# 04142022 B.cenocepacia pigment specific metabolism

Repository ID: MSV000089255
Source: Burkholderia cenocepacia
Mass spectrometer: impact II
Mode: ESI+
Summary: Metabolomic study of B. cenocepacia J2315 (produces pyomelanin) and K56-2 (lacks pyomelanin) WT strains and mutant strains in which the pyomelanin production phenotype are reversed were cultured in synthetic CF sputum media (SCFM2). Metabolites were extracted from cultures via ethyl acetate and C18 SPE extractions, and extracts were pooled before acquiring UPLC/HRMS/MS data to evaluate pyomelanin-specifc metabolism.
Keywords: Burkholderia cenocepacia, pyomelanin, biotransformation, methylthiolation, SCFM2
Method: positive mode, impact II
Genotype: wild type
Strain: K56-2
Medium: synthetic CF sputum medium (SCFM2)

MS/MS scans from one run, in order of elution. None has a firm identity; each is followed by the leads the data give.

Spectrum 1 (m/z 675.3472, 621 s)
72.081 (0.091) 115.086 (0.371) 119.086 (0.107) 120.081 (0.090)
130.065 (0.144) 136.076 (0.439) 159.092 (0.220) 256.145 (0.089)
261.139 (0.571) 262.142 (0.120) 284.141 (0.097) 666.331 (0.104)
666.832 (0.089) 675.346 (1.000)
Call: Fragments with one fitting formula: 159.092 C10H11N2+, 136.076 C8H10NO+, 130.065 C9H8N+, 120.081 C8H10N+, 119.086 C9H11+, 115.086 C5H11N2O+, 72.081 C4H10N+. Commonly read as 159.092 (tryptophan immonium), 136.076 (tyrosine immonium), 130.065 (indole methylene), though other structures fit. No formula scored well. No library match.

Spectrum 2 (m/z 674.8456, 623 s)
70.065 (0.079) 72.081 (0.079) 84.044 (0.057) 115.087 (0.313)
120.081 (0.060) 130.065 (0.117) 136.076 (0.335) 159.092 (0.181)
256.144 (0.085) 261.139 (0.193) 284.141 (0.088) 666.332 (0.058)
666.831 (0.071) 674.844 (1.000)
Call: Fragments with one fitting formula: 159.092 C10H11N2+, 136.076 C8H10NO+, 130.065 C9H8N+, 120.081 C8H10N+, 115.087 C5H11N2O+, 84.044 C4H6NO+, 72.081 C4H10N+, 70.065 C4H8N+. Commonly read as 159.092 (tryptophan immonium), 136.076 (tyrosine immonium), 130.065 (indole methylene), though other structures fit. No formula scored well. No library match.

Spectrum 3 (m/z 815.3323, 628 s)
195.063 (0.048)[C8H12NaO4+] 281.101 (0.210)[C12H18NaO6+] 282.104 (0.033) 299.111 (0.039)[C12H20NaO7+]
367.136 (0.240)[C16H24NaO8+] 385.148 (0.077)[C16H26NaO9+] 453.174 (0.165)[C20H30NaO10+] 471.183 (0.079)[C20H32NaO11+]
539.211 (0.078) 540.212 (0.034) 557.223 (0.040)[C26H37O13+] 625.248 (0.043)
711.285 (0.044) 815.330 (1.000)[C36H56NaO19+ (precursor)]
Call: Likely CC(O)CC(=O)OC(C)CC(=O)OC(C)CC(=O)OC(C)CC(=O)OC(C)CC(=O)OC(C)CC(=O)OC(C)CC(=O)OC(C)CC(=O)OC(C)CC(=O)O (C36H56O19, [M+Na]+). Estimated probability 0.79.
Ranked candidates for C36H56O19 [M+Na]+: CC(O)CC(=O)OC(C)CC(=O)OC(C)CC(=O)OC(C)CC(=O)OC(C)CC(=O)OC(C)CC(=O)OC(C)CC(=O)OC(C)CC(=O)OC(C)CC(=O)O 0.79; none of these 0.21

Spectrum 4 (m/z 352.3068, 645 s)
142.097 (0.149)[C6H12N3O+] 155.154 (0.062)[C9H19N2+] 198.160 (0.435)[C10H20N3O+] 199.162 (0.051)
240.182 (0.079)[C11H22N5O+] 250.202 (0.140)[C13H24N5+] 280.251 (0.052) 296.244 (0.164)[C15H30N5O+]
352.308 (1.000)[C19H38N5O+ (precursor)]
Call: Tentatively 4,6-bis(dibutylamino)-1H-1,3,5-triazin-2-one, CCCCN(CCCC)c1nc(N(CCCC)CCCC)[nH]c(=O)n1 (C19H37N5O, [M+H]+). Estimated probability 0.55.
Ranked candidates for C19H37N5O [M+H]+: 4,6-bis(dibutylamino)-1H-1,3,5-triazin-2-one, CCCCN(CCCC)c1nc(N(CCCC)CCCC)[nH]c(=O)n1 0.55; none of these 0.45

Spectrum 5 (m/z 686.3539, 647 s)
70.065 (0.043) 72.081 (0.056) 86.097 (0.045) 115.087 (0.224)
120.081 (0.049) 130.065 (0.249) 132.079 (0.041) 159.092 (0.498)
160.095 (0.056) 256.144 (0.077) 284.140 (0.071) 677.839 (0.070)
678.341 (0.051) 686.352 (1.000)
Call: Fragments with one fitting formula: 159.092 C10H11N2+, 130.065 C9H8N+, 120.081 C8H10N+, 115.087 C5H11N2O+, 86.097 C5H12N+, 72.081 C4H10N+, 70.065 C4H8N+. Commonly read as 159.092 (tryptophan immonium), 130.065 (indole methylene), though other structures fit. No formula scored well. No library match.

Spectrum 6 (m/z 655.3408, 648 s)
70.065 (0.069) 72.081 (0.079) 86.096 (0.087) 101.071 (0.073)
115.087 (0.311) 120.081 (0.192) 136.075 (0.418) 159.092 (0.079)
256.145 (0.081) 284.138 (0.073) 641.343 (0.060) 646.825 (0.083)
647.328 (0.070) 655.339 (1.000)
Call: Fragments with one fitting formula: 159.092 C10H11N2+, 136.075 C8H10NO+, 120.081 C8H10N+, 115.087 C5H11N2O+, 101.071 C4H9N2O+, 86.096 C5H12N+, 72.081 C4H10N+, 70.065 C4H8N+. Commonly read as 159.092 (tryptophan immonium), 136.075 (tyrosine immonium), 120.081 (phenylalanine immonium), though other structures fit. No formula scored well. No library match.

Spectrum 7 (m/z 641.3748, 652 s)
85.028 (0.101)[C4H5O2+] 95.085 (0.188)[C7H11+] 97.102 (0.067)[C7H13+] 111.118 (0.096)[C8H15+]
123.117 (0.079)[C9H15+] 125.132 (0.070)[C9H17+] 145.050 (0.078)[C6H9O4+] 163.061 (0.071)[C6H11O5+]
225.222 (0.093)[C15H29O+] 243.233 (0.063)[C15H31O2+] 299.258 (0.598)[C18H35O3+] 300.262 (0.105)
317.269 (1.000)[C18H37O4+] 318.273 (0.187)
Call: Best ion formula, uncertain: C30H57O14+.

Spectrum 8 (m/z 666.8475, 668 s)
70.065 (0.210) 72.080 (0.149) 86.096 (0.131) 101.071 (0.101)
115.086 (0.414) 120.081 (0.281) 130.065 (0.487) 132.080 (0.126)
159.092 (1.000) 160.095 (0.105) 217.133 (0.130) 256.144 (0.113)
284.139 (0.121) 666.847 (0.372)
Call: Fragments with one fitting formula: 159.092 C10H11N2+, 130.065 C9H8N+, 120.081 C8H10N+, 115.086 C5H11N2O+, 101.071 C4H9N2O+, 86.096 C5H12N+, 72.080 C4H10N+. Commonly read as 159.092 (tryptophan immonium), 130.065 (indole methylene), 120.081 (phenylalanine immonium), though other structures fit. No formula scored well. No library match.

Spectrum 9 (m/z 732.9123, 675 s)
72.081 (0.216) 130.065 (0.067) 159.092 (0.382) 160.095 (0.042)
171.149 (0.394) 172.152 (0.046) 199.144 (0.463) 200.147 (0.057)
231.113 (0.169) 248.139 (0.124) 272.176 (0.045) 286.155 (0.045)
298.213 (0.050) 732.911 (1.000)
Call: Fragments with one fitting formula: 171.149 C9H19N2O+, 159.092 C10H11N2+, 130.065 C9H8N+, 72.081 C4H10N+. Commonly read as 159.092 (tryptophan immonium), though other structures fit. No formula scored well. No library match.

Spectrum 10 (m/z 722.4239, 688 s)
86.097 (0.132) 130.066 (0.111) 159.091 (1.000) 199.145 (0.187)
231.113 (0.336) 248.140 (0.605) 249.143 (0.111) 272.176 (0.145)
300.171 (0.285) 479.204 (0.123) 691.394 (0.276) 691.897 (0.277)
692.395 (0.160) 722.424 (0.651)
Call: Fragments with one fitting formula: 159.091 C10H11N2+, 130.066 C9H8N+, 86.097 C5H12N+. Commonly read as 159.091 (tryptophan immonium), though other structures fit. No formula scored well. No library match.

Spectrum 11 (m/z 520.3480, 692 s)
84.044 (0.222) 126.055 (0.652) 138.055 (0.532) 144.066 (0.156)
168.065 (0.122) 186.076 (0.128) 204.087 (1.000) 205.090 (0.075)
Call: Fragments with one fitting formula: 168.065 C8H10NO3+, 144.066 C6H10NO3+, 138.055 C7H8NO2+, 126.055 C6H8NO2+, 84.044 C4H6NO+. Commonly read as 84.044 (glutamate or glutamine fragment), though other structures fit. No formula scored well. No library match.

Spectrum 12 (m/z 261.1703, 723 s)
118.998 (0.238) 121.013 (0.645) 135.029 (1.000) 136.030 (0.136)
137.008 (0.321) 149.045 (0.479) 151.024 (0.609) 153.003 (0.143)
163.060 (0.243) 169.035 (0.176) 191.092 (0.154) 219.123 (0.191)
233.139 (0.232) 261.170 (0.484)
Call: Mass differences fit C2H4 to 233.139, C3H6 to 219.123. Fragments with one fitting formula: 163.060 C6H11O5+, 149.045 C5H9O5+. Commonly read as 163.060 (hexose oxonium), though other structures fit. No formula scored well. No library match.

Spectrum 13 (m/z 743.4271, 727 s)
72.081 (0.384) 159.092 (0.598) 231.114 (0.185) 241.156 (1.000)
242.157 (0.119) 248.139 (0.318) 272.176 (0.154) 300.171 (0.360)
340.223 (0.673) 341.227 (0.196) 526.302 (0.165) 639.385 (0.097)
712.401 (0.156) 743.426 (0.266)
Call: Fragments with one fitting formula: 159.092 C10H11N2+, 72.081 C4H10N+. Commonly read as 159.092 (tryptophan immonium), though other structures fit. No formula scored well. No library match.

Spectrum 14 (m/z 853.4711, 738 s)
419.183 (0.143)[C24H28NaO5+] 420.186 (0.038) 455.159 (0.017) 853.469 (1.000)[C46H70NaO13+ (precursor)]
Call: Best ion formula, uncertain: C46H70NaO13+. Another ion of the same compound would help confirm this. Estimated probability 0.79.

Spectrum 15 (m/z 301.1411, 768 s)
81.070 (0.067)[C6H9+] 83.085 (0.036)[C6H11+] 85.101 (0.038)[C6H13+] 95.086 (0.076)[C7H11+]
97.101 (0.072)[C7H13+] 109.102 (0.058)[C8H13+] 111.117 (0.065)[C8H15+] 123.117 (0.060)[C9H15+]
137.133 (0.061)[C10H17+] 193.197 (0.036) 211.207 (0.077) 229.217 (0.030)
285.243 (0.246) 301.141 (1.000)[C16H22NaO4+ (precursor)]
Call: Best ion formula, uncertain: C16H22NaO4+. Estimated probability 0.84.
Ranked candidates for C16H22O4 [M+Na]+: Dibutyl phthalate, CCCCOC(=O)c1ccccc1C(=O)OCCCC 0.17; none of these 0.83

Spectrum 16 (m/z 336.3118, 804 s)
99.092 (0.050)[C5H11N2+] 112.028 (0.022) 126.102 (0.029)[C6H12N3+] 131.002 (0.020)
155.154 (0.165)[C9H19N2+] 168.124 (0.063)[C7H14N5+] 180.150 (0.021)[C10H18N3+] 224.135 (0.023)
224.187 (0.256)[C11H22N5+] 225.190 (0.031) 280.249 (0.466)[C15H30N5+] 281.253 (0.072)
336.312 (1.000)[C19H38N5+ (precursor)]
Call: Tentatively 2-N,2-N,4-N,4-N-tetrabutyl-1,3,5-triazine-2,4-diamine, CCCCN(CCCC)c1ncnc(N(CCCC)CCCC)n1 (C19H37N5, [M+H]+). Estimated probability 0.60.
Ranked candidates for C19H37N5 [M+H]+: 2-N,2-N,4-N,4-N-tetrabutyl-1,3,5-triazine-2,4-diamine, CCCCN(CCCC)c1ncnc(N(CCCC)CCCC)n1 0.60; CC(C)CN(CC(C)C)c1ncnc(N(CC(C)C)CC(C)C)n1 (in silico) 0.03; none of these 0.37

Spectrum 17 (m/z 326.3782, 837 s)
186.222 (0.254)[C12H28N+] 187.225 (0.038) 326.378 (1.000)[C22H48N+ (precursor)]
Call: [M]+ of C22H48N: Didecyl-dimethylammonium, CCCCCCCCCC[N+](C)(C)CCCCCCCCCC, or an isomer much like it. Class: Organonitrogen compounds. Estimated probability 0.96.
Ranked candidates for C22H48N [M]+: Didecyl-dimethylammonium, CCCCCCCCCC[N+](C)(C)CCCCCCCCCC 0.96; none of these 0.04

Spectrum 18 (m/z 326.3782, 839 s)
186.222 (0.294)[C12H28N+] 187.227 (0.037) 326.378 (1.000)[C22H48N+ (precursor)]
Call: Likely Didecyl-dimethylammonium, CCCCCCCCCC[N+](C)(C)CCCCCCCCCC or a close isomer (C22H48N, [M]+). A better scan would help confirm this. Estimated probability 0.89.
Ranked candidates for C22H48N [M]+: Didecyl-dimethylammonium, CCCCCCCCCC[N+](C)(C)CCCCCCCCCC 0.89; none of these 0.11

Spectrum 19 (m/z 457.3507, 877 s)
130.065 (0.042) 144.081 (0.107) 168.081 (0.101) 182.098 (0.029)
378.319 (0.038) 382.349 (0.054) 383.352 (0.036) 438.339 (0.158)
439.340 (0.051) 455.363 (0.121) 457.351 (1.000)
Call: Fragments with one fitting formula: 144.081 C10H10N+, 130.065 C9H8N+. Commonly read as 130.065 (indole methylene), though other structures fit. No formula scored well. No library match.

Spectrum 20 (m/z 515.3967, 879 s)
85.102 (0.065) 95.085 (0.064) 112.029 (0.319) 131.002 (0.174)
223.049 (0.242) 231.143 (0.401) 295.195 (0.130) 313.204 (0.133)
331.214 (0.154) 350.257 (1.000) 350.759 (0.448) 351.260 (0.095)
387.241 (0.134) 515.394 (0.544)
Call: Fragments with one fitting formula: 95.085 C7H11+, 85.102 C6H13+. No formula scored well. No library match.

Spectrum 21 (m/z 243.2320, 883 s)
69.070 (0.073)[C5H9+] 71.085 (0.116)[C5H11+] 81.070 (0.063)[C6H9+] 83.086 (0.094)[C6H11+]
85.101 (0.154)[C6H13+] 89.060 (0.173) 95.086 (0.136)[C7H11+] 97.101 (0.069)[C7H13+]
103.076 (0.115)[C5H11O2+] 109.101 (0.049)[C8H13+] 111.080 (0.050)[C7H11O+] 139.112 (0.055)
223.205 (0.059) 243.232 (1.000)[C15H31O2+ (precursor)]
Call: A weak lead: FA 15:0, C15H30O2, [M+H]+. Estimated probability 0.64.

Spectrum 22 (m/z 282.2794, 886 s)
69.070 (0.097)[C5H9+] 81.070 (0.098)[C6H9+] 83.085 (0.246)[C6H11+] 93.070 (0.083)[C7H9+]
95.086 (0.117)[C7H11+] 97.065 (0.080)[C6H9O+] 97.101 (0.159)[C7H13+] 109.101 (0.084)[C8H13+]
111.118 (0.099)[C8H15+] 135.116 (0.088)[C10H15+] 243.233 (0.130) 247.242 (0.156)[C18H31+]
265.253 (0.196)[C18H33O+] 282.279 (1.000)[C18H36NO+ (precursor)]
Call: Likely formula C18H35NO ([M+H]+, ion C18H36NO+). Estimated probability 0.77.

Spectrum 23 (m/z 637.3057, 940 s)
83.049 (0.064)[C5H7O+] 147.117 (0.243)[C11H15+] 239.047 (0.128)[C11H12O4P+] 295.109 (0.046)[C15H20O4P+]
337.024 (0.920)[C11H15O8P2+] 338.027 (0.106) 393.086 (0.708)[C15H23O8P2+] 394.090 (0.100)
469.117 (0.114)[C21H27O8P2+] 525.180 (0.276)[C25H35O8P2+] 526.184 (0.067) 581.243 (0.333)[C29H43O8P2+]
582.246 (0.096) 637.304 (1.000)[C33H51O8P2+ (precursor)]
Call: Best ion formula, uncertain: C33H51O8P2+. Estimated probability 0.58.
Ranked candidates for C33H50O8P2 [M+H]+: CC(C)(C)c1ccc(OP2(=O)OCC3(CO2)COP(=O)(Oc2ccc(C(C)(C)C)cc2C(C)(C)C)OC3)c(C(C)(C)C)c1 0.47; none of these 0.53

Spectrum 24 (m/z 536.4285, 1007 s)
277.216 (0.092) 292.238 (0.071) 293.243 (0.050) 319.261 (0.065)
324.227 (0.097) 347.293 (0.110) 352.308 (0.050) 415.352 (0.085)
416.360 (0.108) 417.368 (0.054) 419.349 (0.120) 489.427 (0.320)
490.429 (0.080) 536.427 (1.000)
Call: Best ion formula, uncertain: C30H59NNaO5+. Another ion of the same compound would help confirm this.

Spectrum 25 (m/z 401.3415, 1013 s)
81.070 (0.190)[C6H9+] 95.086 (0.302)[C7H11+] 107.086 (0.102)[C8H11+] 109.102 (0.104)[C8H13+]
119.086 (0.062)[C9H11+] 121.101 (0.073)[C9H13+] 123.117 (0.061)[C9H15+] 133.101 (0.056)[C10H13+]
135.117 (0.053)[C10H15+] 145.101 (0.062)[C11H13+] 157.101 (0.081)[C12H13+] 159.117 (0.074)[C12H15+]
175.112 (0.119)[C12H15O+] 401.341 (1.000)[C27H45O2+ (precursor)]
Call: Tentatively 7-Oxocholesterol, CC(C)CCCC(C)C1CCC2C3C(=O)C=C4CC(O)CCC4(C)C3CCC12C (C27H44O2, [M+H]+). Estimated probability 0.59.
Ranked candidates for C27H44O2 [M+H]+: 7-Oxocholesterol, CC(C)CCCC(C)C1CCC2C3C(=O)C=C4CC(O)CCC4(C)C3CCC12C 0.59; none of these 0.41

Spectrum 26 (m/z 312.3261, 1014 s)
71.048 (0.021)[C4H7O+] 88.076 (0.457)[C4H10NO+] 89.079 (0.029) 312.326 (1.000)[C20H42NO+ (precursor)]
Call: Likely formula C20H41NO ([M+H]+, ion C20H42NO+). Estimated probability 0.74.
Ranked candidates for C20H41NO [M+H]+: 4-hexadecylmorpholine, CCCCCCCCCCCCCCCCN1CCOCC1 0.11; none of these 0.89

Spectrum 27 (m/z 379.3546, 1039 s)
211.166 (0.060)[C9H19N6+] 267.229 (0.344)[C13H27N6+] 268.233 (0.062) 295.260 (0.048)[C15H31N6+]
323.292 (0.512)[C17H35N6+] 324.295 (0.090) 351.324 (0.108)[C19H39N6+] 379.355 (1.000)[C21H43N6+ (precursor)]
Call: Likely formula C21H42N6 ([M+H]+, ion C21H43N6+). Estimated probability 0.86.
Ranked candidates for C21H42N6 [M+H]+: CCCCN(CC)c1nc(N(CC)CC)nc(N(CCCC)CCCC)n1 (in silico) 0.17; CCCCN(CCCC)c1nc(N(CC)CC)nc(N(CCC)CCC)n1 0.07; none of these 0.76

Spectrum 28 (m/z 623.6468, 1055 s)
312.326 (1.000)[C20H42NO+] 313.329 (0.184) 622.027 (0.272)
Call: Best ion formula, uncertain: C40H83N2O2+. Estimated probability 0.79.

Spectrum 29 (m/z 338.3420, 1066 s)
69.070 (0.067)[C5H9+] 81.070 (0.080)[C6H9+] 83.086 (0.178)[C6H11+] 93.070 (0.073)[C7H9+]
95.086 (0.097)[C7H11+] 97.101 (0.145)[C7H13+] 100.076 (0.076)[C5H10NO+] 107.086 (0.063)[C8H11+]
109.102 (0.063)[C8H13+] 111.081 (0.062)[C7H11O+] 114.092 (0.069)[C6H12NO+] 303.305 (0.073)[C22H39+]
321.316 (0.182)[C22H41O+] 338.342 (1.000)[C22H44NO+ (precursor)]
Call: Likely formula C22H43NO ([M+H]+, ion C22H44NO+). Estimated probability 0.96.
